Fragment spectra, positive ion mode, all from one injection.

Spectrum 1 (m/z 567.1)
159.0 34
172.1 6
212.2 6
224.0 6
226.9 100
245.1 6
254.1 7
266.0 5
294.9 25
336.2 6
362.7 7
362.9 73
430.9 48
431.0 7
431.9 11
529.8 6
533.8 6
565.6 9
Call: Reads as inorganic or metal-containing ion. This scan alone may not settle the call. Estimated probability 0.78. Retention time: 640 s.

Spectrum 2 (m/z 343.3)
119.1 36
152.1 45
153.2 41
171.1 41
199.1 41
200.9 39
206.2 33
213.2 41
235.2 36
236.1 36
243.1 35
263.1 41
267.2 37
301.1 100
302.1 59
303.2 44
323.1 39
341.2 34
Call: Tentative composition C20H39O4+. This scan alone may not settle the call. Retention time: 369 s.

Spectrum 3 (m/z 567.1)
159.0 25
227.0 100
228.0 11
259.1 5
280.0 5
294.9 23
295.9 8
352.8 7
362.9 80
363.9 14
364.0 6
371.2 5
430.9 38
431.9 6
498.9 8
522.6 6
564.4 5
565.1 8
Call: Reads as inorganic or metal-containing ion. Estimated probability 0.80. Retention time: 639 s.

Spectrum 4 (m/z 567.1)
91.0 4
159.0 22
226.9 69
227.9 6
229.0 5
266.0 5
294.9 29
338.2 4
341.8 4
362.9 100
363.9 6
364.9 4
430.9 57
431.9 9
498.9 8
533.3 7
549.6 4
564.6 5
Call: Reads as inorganic or metal-containing ion. Estimated probability 0.80. Retention time: 702 s.

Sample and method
Organism or sample type: Cyanobacteria
Acquired on: maXis
Preparation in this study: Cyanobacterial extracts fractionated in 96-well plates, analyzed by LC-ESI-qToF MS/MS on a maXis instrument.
This injection: method: LC-ESI-qToF MS/MS, maXis
Data set: Cyanobacteria
Repository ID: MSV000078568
